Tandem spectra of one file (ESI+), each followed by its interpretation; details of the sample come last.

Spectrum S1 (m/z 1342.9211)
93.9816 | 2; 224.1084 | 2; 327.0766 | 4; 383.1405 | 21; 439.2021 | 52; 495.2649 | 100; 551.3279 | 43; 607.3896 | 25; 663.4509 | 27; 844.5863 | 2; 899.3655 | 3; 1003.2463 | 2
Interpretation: Tentatively Tris(2,4-di-tert-butylphenyl)phosphate, CC(C)(C)c1ccc(OP(=O)(Oc2ccc(C(C)(C)C)cc2C(C)(C)C)Oc2ccc(C(C)(C)C)cc2C(C)(C)C)c(C(C)(C)C)c1 (C42H63O4P, [2M+NH4]+). Another ion of the same compound would help confirm this. RT = 8.6 min.
Annotated peaks: 383.1405 C22H24O4P+

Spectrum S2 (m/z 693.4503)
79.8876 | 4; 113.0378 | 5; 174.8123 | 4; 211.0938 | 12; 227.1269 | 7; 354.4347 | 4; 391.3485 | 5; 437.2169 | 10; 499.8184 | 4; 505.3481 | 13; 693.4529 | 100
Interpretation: Ion formula probably C37H66NaO10+. RT = 8.1 min.
Annotated peaks: 113.0378 C9H5+; 211.0938 C9H16NaO4+; 227.1269 C12H19O4+; 505.3481 C28H50NaO6+ loss of C9H16O4; 693.4529 precursor

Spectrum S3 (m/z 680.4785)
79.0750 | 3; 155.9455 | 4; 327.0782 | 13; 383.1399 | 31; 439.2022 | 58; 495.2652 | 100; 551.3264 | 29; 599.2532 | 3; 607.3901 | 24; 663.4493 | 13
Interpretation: [M+NH4]+ of C42H63O4P, probably Tris(2,4-di-tert-butylphenyl)phosphate, CC(C)(C)c1ccc(OP(=O)(Oc2ccc(C(C)(C)C)cc2C(C)(C)C)Oc2ccc(C(C)(C)C)cc2C(C)(C)C)c(C(C)(C)C)c1. RT = 8.6 min.
Ranked candidates for C42H63O4P [M+NH4]+: Tris(2,4-di-tert-butylphenyl)phosphate, CC(C)(C)c1ccc(OP(=O)(Oc2ccc(C(C)(C)C)cc2C(C)(C)C)Oc2ccc(C(C)(C)C)cc2C(C)(C)C)c(C(C)(C)C)c1 84%; something else 16%
Annotated peaks: 327.0782 C18H16O4P+; 383.1399 C22H24O4P+; 439.2022 C26H32O4P+; 495.2652 C30H40O4P+ loss of C12H27N; 551.3264 C34H48O4P+ loss of C8H19N; 607.3901 C38H56O4P+ loss of C4H11N

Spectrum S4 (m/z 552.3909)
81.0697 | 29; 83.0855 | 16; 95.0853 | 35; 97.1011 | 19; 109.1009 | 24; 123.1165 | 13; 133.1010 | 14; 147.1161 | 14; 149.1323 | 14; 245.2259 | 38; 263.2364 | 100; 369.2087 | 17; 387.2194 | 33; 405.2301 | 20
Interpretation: Ion formula probably C31H54NO7+. The call may need more than this one scan. RT = 7.7 min.
Annotated peaks: 81.0697 C6H9+; 83.0855 C6H11+; 95.0853 C7H11+; 97.1011 C7H13+; 109.1009 C8H13+; 123.1165 C9H15+; 133.1010 C10H13+; 147.1161 C11H15+; 149.1323 C11H17+; 245.2259 C18H29+; 263.2364 C18H31O+

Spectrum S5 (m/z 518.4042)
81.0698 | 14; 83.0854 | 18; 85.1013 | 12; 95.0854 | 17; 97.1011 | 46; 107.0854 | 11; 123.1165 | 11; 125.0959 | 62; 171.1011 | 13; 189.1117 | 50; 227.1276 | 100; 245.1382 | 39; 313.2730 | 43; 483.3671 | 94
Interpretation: Ion formula probably C28H56NO7+. RT = 7.7 min.
Annotated peaks: 81.0698 C6H9+; 83.0854 C6H11+; 85.1013 C6H13+; 95.0854 C7H11+; 97.1011 C7H13+; 107.0854 C8H11+; 123.1165 C9H15+; 125.0959 C8H13O+; 171.1011 C9H15O3+; 189.1117 C9H17O4+; 227.1276 C12H19O4+; 245.1382 C12H21O5+; 313.2730 C19H37O3+; 483.3671 C28H51O6+ loss of H2O + NH3

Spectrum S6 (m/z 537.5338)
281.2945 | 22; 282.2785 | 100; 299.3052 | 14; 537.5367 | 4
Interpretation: Likely N-[2-(hexadecanoylamino)ethyl]hexadecanamide, CCCCCCCCCCCCCCCC(=O)NCCNC(=O)CCCCCCCCCCCCCCC or a close isomer (C34H68N2O2, [M+H]+). Likely class: Fatty Acyls. RT = 9.0 min.
Ranked candidates for C34H68N2O2 [M+H]+: N-[2-(hexadecanoylamino)ethyl]hexadecanamide, CCCCCCCCCCCCCCCC(=O)NCCNC(=O)CCCCCCCCCCCCCCC 73%; 2-hexyl-N-[2-(2-hexyldecanoylamino)ethyl]decanamide, CCCCCCCCC(CCCCCC)C(=O)NCCNC(=O)C(CCCCCC)CCCCCCCC 4%; something else 23%
Annotated peaks: 281.2945 C18H37N2+; 282.2785 C18H36NO+; 299.3052 C18H39N2O+; 537.5367 precursor

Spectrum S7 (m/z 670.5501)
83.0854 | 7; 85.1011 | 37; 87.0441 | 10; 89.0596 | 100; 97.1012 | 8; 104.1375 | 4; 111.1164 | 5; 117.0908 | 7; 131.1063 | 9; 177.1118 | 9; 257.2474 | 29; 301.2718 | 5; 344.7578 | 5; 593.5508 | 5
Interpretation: Formula candidates: C39H77NO5P+ (score 0.14, explains 85%). Low-mass fragments fit 117.0908 C6H13O2+, 111.1164 C8H15+, 97.1012 C7H13+, 89.0596 C4H9O2+, 87.0441 C4H7O2+, 85.1011 C6H13+, 83.0854 C6H11+. Commonly read as 89.0596 (polyethylene glycol unit), though other structures fit. RT = 7.8 min

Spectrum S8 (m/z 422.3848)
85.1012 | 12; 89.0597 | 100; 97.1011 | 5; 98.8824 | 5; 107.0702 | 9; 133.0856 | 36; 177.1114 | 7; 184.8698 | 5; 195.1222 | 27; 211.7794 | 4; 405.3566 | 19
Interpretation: [M+NH4]+ of C23H48O5; a weak lead is 2-[2-[2-(2-pentadecoxyethoxy)ethoxy]ethoxy]ethanol, CCCCCCCCCCCCCCCOCCOCCOCCOCCO or something close to it. RT = 7.6 min.
Ranked candidates for C23H48O5 [M+NH4]+: 2-[2-[2-(2-pentadecoxyethoxy)ethoxy]ethoxy]ethanol, CCCCCCCCCCCCCCCOCCOCCOCCOCCO 69%; something else 31%
Annotated peaks: 85.1012 C6H13+; 97.1011 C7H13+; 107.0702 C4H11O3+; 195.1222 C8H19O5+; 405.3566 C23H49O5+ loss of NH3

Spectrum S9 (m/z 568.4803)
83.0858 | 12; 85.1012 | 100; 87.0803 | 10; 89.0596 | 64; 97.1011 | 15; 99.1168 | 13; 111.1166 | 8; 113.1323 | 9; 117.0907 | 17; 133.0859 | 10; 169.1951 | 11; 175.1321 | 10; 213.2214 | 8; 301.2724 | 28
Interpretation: [M+NH4]+ of C30H62O8; a weak lead is CCCCCCCCCCCCOCC(C)OCC(C)OCC(C)OCC(C)OCCOCCOCCO or something close to it. RT = 7.6 min.
Annotated peaks: 83.0858 C6H11+; 85.1012 C6H13+; 87.0803 C5H11O+; 97.1011 C7H13+; 99.1168 C7H15+; 111.1166 C8H15+; 113.1323 C8H17+; 117.0907 C6H13O2+; 169.1951 C12H25+; 175.1321 C9H19O3+; 213.2214 C14H29O+; 301.2724 C18H37O3+

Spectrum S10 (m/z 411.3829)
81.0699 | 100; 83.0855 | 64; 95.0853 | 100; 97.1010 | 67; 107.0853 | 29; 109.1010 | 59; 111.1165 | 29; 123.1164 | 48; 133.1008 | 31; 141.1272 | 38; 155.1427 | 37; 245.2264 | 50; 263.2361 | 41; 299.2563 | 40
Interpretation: Ion C26H51O3+, likely [M+H]+ of C26H50O3; structure open. RT = 8.2 min.
Annotated peaks: 81.0699 C6H9+; 83.0855 C6H11+; 95.0853 C7H11+; 97.1010 C7H13+; 107.0853 C8H11+; 109.1010 C8H13+; 111.1165 C8H15+; 123.1164 C9H15+; 133.1008 C10H13+; 141.1272 C9H17O+; 155.1427 C10H19O+; 299.2563 C18H35O3+ loss of C8H16

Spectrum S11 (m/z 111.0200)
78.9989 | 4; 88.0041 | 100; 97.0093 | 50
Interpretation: Ion formula probably C2H8O3P+. This scan alone may not settle the call. Much of the strong signal is not assigned to this ion. RT = 9.0 min

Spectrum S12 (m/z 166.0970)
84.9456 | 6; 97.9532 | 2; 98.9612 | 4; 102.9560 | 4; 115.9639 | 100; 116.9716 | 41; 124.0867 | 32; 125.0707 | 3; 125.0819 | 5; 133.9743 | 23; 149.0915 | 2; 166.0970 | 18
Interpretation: Ion formula probably C8H12N3O+. This scan alone may not settle the call. Much of the strong signal is not assigned to this ion. RT = 9.7 min

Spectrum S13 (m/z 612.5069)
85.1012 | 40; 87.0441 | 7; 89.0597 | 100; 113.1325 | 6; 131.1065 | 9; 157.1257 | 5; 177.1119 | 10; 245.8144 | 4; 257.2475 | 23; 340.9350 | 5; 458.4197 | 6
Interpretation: Ion formula probably C32H70NO9+. This scan alone may not settle the call. RT = 7.6 min.
Ranked candidates for C32H66O9 [M+NH4]+: CCCCCCCCCCCCCOCCOCCOCCOCCOCCOCCOCCOCCOC(C)C 11%; CCCCCCCCCCCCCOCC(C)OCC(C)OCC(C)OCCOCCOCCOCCOCCO 10%; something else 79%
Annotated peaks: 85.1012 C6H13+; 87.0441 C4H7O2+; 113.1325 C8H17+; 131.1065 C7H15O2+; 257.2475 C16H33O2+

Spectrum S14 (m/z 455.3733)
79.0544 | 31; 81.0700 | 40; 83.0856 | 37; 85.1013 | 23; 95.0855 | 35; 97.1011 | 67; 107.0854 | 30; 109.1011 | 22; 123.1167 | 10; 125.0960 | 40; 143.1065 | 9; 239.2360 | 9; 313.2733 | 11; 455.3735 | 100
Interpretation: Ion formula probably C27H51O5+. Another ion of the same compound would help confirm this. RT = 7.8 min.
Annotated peaks: 79.0544 C6H7+; 81.0700 C6H9+; 83.0856 C6H11+; 85.1013 C6H13+; 95.0855 C7H11+; 97.1011 C7H13+; 107.0854 C8H11+; 109.1011 C8H13+; 123.1167 C9H15+; 125.0960 C8H13O+; 143.1065 C8H15O2+; 239.2360 C16H31O+; 313.2733 C19H37O3+ loss of C8H14O2; 455.3735 precursor

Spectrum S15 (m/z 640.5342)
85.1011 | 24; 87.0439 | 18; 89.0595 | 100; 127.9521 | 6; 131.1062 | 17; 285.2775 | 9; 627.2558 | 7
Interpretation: Ion C34H74NO9+, likely [M+NH4]+ of C34H70O9; structure open. RT = 8.1 min.
Ranked candidates for C34H70O9 [M+NH4]+: CCCCCCCCCCCCCCCOCCOCCOCCOCCOCCOCCOCCOCCOC(C)C 22%; CCCCCCCCCCCCCCCCCCOCCOCCOCCOCCOCCOCCOCCOCCO 13%; CCCCCCCCCCCCOCCOCCOCCOCCOCCOCCOCCOCCOCCCCCC 3%; something else 62%
Annotated peaks: 85.1011 C6H13+; 87.0439 C4H7O2+; 131.1062 C7H15O2+; 285.2775 C18H37O2+

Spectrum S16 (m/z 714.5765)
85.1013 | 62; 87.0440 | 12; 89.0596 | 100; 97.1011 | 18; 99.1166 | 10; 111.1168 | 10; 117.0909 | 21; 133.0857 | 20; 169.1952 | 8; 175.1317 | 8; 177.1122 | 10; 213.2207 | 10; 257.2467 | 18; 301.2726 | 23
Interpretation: [M+NH4]+ of C37H76O11; a weak lead is CCCCCCCCCCCCCCCCCOCCOCCOCCOCCOCCOCCOCCOCCOCCOCCO or something close to it. Likely class: Organooxygen compounds. RT = 7.7 min.
Annotated peaks: 85.1013 C6H13+; 87.0440 C4H7O2+; 97.1011 C7H13+; 99.1166 C7H15+; 111.1168 C8H15+; 117.0909 C6H13O2+; 169.1952 C12H25+; 175.1317 C9H19O3+; 213.2207 C14H29O+; 257.2467 C16H33O2+; 301.2726 C18H37O3+

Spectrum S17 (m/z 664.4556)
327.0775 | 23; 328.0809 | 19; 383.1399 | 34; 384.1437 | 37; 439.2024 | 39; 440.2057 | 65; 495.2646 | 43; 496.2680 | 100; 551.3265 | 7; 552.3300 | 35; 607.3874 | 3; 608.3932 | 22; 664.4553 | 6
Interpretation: Ion formula probably C42H64O4P+. What was isolated is the M+1 isotope of that ion. RT = 8.6 min

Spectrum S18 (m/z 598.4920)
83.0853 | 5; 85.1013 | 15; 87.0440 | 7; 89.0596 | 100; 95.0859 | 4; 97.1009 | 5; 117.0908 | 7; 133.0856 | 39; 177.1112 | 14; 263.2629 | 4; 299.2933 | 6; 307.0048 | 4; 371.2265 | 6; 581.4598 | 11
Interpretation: [M+NH4]+ of C31H64O9; a weak lead is CCCCCCCCCCCCCCCOCCOCCOCCOCCOCCOCCOCCOCCO or something close to it. Likely class: Organooxygen compounds. RT = 7.6 min.
Ranked candidates for C31H64O9 [M+NH4]+: CCCCCCCCCCCCCCCOCCOCCOCCOCCOCCOCCOCCOCCO 67%; something else 33%
Annotated peaks: 83.0853 C6H11+; 85.1013 C6H13+; 87.0440 C4H7O2+; 97.1009 C7H13+; 117.0908 C6H13O2+; 299.2933 C19H39O2+; 371.2265 C16H35O9+; 581.4598 C31H65O9+ loss of NH3

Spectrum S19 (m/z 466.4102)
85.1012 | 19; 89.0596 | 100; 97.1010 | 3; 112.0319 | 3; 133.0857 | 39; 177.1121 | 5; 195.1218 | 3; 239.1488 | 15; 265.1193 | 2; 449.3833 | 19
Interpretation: [M+NH4]+ of C25H52O6; a weak lead is CCCCCCCCCCCCCCCOCCOCCOCCOCCOCCO or something close to it. Likely class: Organooxygen compounds. RT = 7.6 min.
Ranked candidates for C25H52O6 [M+NH4]+: CCCCCCCCCCCCCCCOCCOCCOCCOCCOCCO 53%; something else 47%
Annotated peaks: 85.1012 C6H13+; 239.1488 C10H23O6+; 449.3833 C25H53O6+ loss of NH3

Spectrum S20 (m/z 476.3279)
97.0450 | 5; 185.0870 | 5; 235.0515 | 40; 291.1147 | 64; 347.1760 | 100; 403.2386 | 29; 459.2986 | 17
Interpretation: Tentatively bis(2,4-ditert-butylphenyl) hydrogen phosphite, CC(C)(C)c1ccc(OP(O)Oc2ccc(C(C)(C)C)cc2C(C)(C)C)c(C(C)(C)C)c1 (C28H43O3P, [M+NH4]+). Likely class: Benzene and substituted derivatives. RT = 8.3 min.
Ranked candidates for C28H43O3P [M+NH4]+: bis(2,4-ditert-butylphenyl) hydrogen phosphite, CC(C)(C)c1ccc(OP(O)Oc2ccc(C(C)(C)C)cc2C(C)(C)C)c(C(C)(C)C)c1 57%; something else 43%
Annotated peaks: 235.0515 C12H12O3P+; 291.1147 C16H20O3P+ loss of C12H27N; 347.1760 C20H28O3P+ loss of C8H19N; 403.2386 C24H36O3P+ loss of C4H11N

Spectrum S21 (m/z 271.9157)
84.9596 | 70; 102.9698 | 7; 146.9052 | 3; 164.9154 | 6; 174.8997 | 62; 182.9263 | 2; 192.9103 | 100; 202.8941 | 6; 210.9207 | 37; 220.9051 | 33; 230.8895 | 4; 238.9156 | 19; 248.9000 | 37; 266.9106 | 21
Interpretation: Likely inorganic or metal-containing ion. RT = 9.8 min

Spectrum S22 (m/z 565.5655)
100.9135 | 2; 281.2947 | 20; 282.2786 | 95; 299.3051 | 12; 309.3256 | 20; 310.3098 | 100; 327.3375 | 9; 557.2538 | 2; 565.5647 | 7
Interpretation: Likely N-[2-(hexadecanoylamino)ethyl]octadecanamide, CCCCCCCCCCCCCCCCCC(=O)NCCNC(=O)CCCCCCCCCCCCCCC or a close isomer (C36H72N2O2, [M+H]+). Likely class: Fatty Acyls. RT = 8.7 min.
Ranked candidates for C36H72N2O2 [M+H]+: N-[2-(hexadecanoylamino)ethyl]octadecanamide, CCCCCCCCCCCCCCCCCC(=O)NCCNC(=O)CCCCCCCCCCCCCCC 73%; something else 27%
Annotated peaks: 281.2947 C18H37N2+; 282.2786 C18H36NO+; 299.3051 C18H39N2O+; 309.3256 C20H41N2+; 310.3098 C20H40NO+; 327.3375 C20H43N2O+; 565.5647 precursor

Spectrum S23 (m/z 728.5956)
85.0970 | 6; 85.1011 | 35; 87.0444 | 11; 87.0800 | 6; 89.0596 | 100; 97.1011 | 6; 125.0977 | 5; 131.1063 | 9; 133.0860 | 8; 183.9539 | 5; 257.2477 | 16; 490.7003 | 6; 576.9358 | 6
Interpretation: Formula candidates: C42H83NO6P+ (score 0.68, explains 74%). Top candidate: [M+H]+ of C42H82NO6P. Assuming C42H83NO6P+: peaks explained: 257.2477 C16H33O2+, 131.1063 C7H15O2+, 97.1011 C7H13+, 87.0800 C5H11O+, 87.0444 C4H7O2+, 85.1011 C6H13+. RT = 8.0 min

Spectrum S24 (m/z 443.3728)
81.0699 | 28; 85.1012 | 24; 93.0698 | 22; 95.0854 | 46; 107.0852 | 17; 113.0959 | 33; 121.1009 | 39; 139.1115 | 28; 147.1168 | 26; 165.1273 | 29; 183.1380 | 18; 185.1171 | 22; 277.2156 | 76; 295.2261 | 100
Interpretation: Formula candidates: C26H51O5+ (score 0.60, explains 82%). Top candidate: [M+H]+ of C26H50O5. Assuming C26H51O5+: main product ions: 185.1171 C10H17O3+, 183.1380 C11H19O2+, 165.1273 C11H17O+, 147.1168 C11H15+, 139.1115 C9H15O+, 121.1009 C9H13+, 113.0959 C7H13O+, 107.0852 C8H11+, 95.0854 C7H11+, 93.0698 C7H9+, 85.1012 C6H13+, 81.0699 C6H9+. RT = 7.7 min

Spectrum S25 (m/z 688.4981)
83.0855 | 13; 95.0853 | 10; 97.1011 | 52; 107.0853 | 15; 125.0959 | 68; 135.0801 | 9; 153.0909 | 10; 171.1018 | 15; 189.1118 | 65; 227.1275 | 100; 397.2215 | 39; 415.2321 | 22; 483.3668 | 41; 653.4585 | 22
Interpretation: Ion formula probably C37H70NO10+. RT = 8.1 min.
Annotated peaks: 83.0855 C6H11+; 95.0853 C7H11+; 97.1011 C7H13+; 107.0853 C8H11+; 125.0959 C8H13O+; 135.0801 C9H11O+; 153.0909 C9H13O2+; 171.1018 C9H15O3+; 189.1118 C9H17O4+; 227.1275 C12H19O4+; 415.2321 C21H35O8+; 483.3668 C28H51O6+; 653.4585 C37H65O9+ loss of H2O + NH3

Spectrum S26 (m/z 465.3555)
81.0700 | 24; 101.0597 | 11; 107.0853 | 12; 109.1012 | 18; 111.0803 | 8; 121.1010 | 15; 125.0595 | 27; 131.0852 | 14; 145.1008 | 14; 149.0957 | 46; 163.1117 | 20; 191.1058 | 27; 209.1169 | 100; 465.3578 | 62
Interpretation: Ion formula probably C28H49O5+. This scan alone may not settle the call. RT = 8.0 min.
Annotated peaks: 81.0700 C6H9+; 101.0597 C5H9O2+; 107.0853 C8H11+; 109.1012 C8H13+; 111.0803 C7H11O+; 121.1010 C9H13+; 125.0595 C7H9O2+; 131.0852 C10H11+; 145.1008 C11H13+; 149.0957 C10H13O+; 163.1117 C11H15O+; 191.1058 C12H15O2+; 209.1169 C12H17O3+; 465.3578 precursor

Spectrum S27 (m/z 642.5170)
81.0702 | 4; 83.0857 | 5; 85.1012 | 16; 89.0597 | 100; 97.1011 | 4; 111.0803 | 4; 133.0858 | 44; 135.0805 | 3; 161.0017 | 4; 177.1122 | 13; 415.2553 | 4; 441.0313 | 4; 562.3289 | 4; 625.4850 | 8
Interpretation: Ion C33H72NO10+, likely [M+NH4]+ of C33H68O10; structure open. This scan alone may not settle the call. RT = 7.5 min.
Ranked candidates for C33H68O10 [M+NH4]+: CCCCCCCCCCCCCCCOCCOCCOCCOCCOCCOCCOCCOCCOCCO 29%; something else 71%
Annotated peaks: 83.0857 C6H11+; 85.1012 C6H13+; 89.0597 C4H9O2+; 97.1011 C7H13+; 133.0858 C6H13O3+; 177.1122 C8H17O4+; 625.4850 C33H69O10+ loss of NH3

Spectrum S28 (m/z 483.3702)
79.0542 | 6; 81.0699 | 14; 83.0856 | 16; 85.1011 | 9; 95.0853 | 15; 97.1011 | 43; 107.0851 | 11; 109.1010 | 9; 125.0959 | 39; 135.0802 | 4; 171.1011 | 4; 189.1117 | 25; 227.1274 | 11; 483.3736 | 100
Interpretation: Low-mass fragments fit 135.0802 C9H11O+, 125.0959 C8H13O+, 109.1010 C8H13+, 107.0851 C8H11+, 97.1011 C7H13+, 95.0853 C7H11+, 85.1011 C6H13+, 83.0856 C6H11+, 81.0699 C6H9+, 79.0542 C6H7+. RT = 7.7 min

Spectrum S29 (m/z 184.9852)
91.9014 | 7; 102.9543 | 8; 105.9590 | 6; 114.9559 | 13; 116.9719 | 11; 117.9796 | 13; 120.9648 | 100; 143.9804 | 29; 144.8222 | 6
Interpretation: Likely inorganic or metal-containing ion. RT = 8.9 min

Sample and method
Source given for the study: Homo sapiens
MS platform: Q Exactive
Extract: ethanol
Setting: house
Material: surface swab
Dataset: Homechem LCMS data
MassIVE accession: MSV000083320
